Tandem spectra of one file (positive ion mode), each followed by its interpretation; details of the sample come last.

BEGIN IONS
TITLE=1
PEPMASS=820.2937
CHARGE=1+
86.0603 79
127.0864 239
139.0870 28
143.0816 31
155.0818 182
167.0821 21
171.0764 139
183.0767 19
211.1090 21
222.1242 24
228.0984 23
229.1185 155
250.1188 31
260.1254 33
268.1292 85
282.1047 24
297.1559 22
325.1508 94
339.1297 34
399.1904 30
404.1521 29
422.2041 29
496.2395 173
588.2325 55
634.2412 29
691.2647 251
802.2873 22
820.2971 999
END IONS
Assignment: By mass alone: 171.0764 C7H11N2O3+, 155.0818 C7H11N2O2+, 143.0816 C6H11N2O2+, 139.0870 C7H11N2O+, 127.0864 C6H11N2O+, 86.0603 C4H8NO+. RT = 1.4 min

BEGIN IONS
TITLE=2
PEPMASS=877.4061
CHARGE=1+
86.0601 230 C4H8NO+
114.0548 48 C5H8NO2+
127.0865 999 C6H11N2O+
139.0864 60 C7H11N2O+
142.0503 45 C6H8NO3+
155.0814 585 C7H11N2O2+
165.1019 57 C9H13N2O+
167.0815 67 C8H11N2O2+
171.0763 401 C7H11N2O3+
183.0765 76 C8H11N2O3+
183.1127 42 C9H15N2O2+
189.0865 407 C7H13N2O4+
211.1081 143 C10H15N2O3+
212.1046 46
250.1189 134 C12H16N3O3+
268.1292 287 C12H18N3O4+
286.1393 515 C12H20N3O5+
325.1512 191
394.2076 49
422.2043 74
456.2094 82
535.2484 43
553.2611 333
566.4742 52
592.2664 57
723.3354 45
877.4045 881 C38H57N10O14+ precursor
END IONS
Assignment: [M+H]+ of C38H56N10O14; a weak lead is NCC(=O)N1CCCC1C(=O)N1CC(O)CC1C(=O)NCC(=O)N1CCCC1C(=O)N1CC(O)CC1C(=O)NCC(=O)N1CCCC1C(=O)N1CC(O)CC1C(=O)NCC(=O)O or something close to it. Likely class: Polypeptides. Estimated probability 0.52. RT = 1.2 min.
Chance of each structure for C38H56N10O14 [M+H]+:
- NCC(=O)N1CCCC1C(=O)N1CC(O)CC1C(=O)NCC(=O)N1CCCC1C(=O)N1CC(O)CC1C(=O)NCC(=O)N1CCCC1C(=O)N1CC(O)CC1C(=O)NCC(=O)O (0.38)
- NCC(=O)N1CC(O)CC1C(=O)N1CCCC1C(=O)NCC(=O)N1CC(O)CC1C(=O)N1CCCC1C(=O)NCC(=O)N1CC(O)CC1C(=O)N1CCCC1C(=O)NCC(=O)O (0.12)
- other (0.50)

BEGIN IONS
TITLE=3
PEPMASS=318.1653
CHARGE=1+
84.0445 265 C4H6NO+
86.0602 62 C4H8NO+
86.0965 999 C5H12N+
96.0443 103 C5H6NO+
102.0550 289 C4H8NO2+
113.0709 42 C5H9N2O+
120.0806 81 C8H10N+
124.0393 191 C6H6NO2+
132.1019 747 C6H14NO2+
141.0658 839 C6H9N2O2+
142.0502 45 C6H8NO3+
143.1178 139 C7H15N2O+
159.0765 777 C6H11N2O3+
169.0607 153 C7H9N2O3+
177.1022 40 C10H13N2O+
187.0713 600 C7H11N2O4+
189.1233 180 C8H17N2O3+
197.1284 70 C10H17N2O2+
201.1234 51 C9H17N2O3+
243.1339 69 C11H19N2O4+
247.1292 65 C10H19N2O5+
254.1501 58 C12H20N3O3+
END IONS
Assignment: [M+H]+ of C13H23N3O6; a weak lead is Gly-Glu-Leu, CC(C)CC(NC(=O)C(CCC(=O)O)NC(=O)CN)C(=O)O or something close to it. Likely class: Carboxylic acids and derivatives. Estimated probability 0.51. RT = 1.0 min.
Chance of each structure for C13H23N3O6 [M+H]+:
- Gly-Glu-Leu, CC(C)CC(NC(=O)C(CCC(=O)O)NC(=O)CN)C(=O)O (0.33)
- Gly-Glu-Ile, CCC(C)C(NC(=O)C(CCC(=O)O)NC(=O)CN)C(=O)O (0.09)
- other (0.58)

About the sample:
Source: Pseudomonas sp. 1606
MS platform: Q Exactive
Preparation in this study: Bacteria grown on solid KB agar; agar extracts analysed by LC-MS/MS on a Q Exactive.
Time: 48 h
Study: Pseud Bac interaction
Accession: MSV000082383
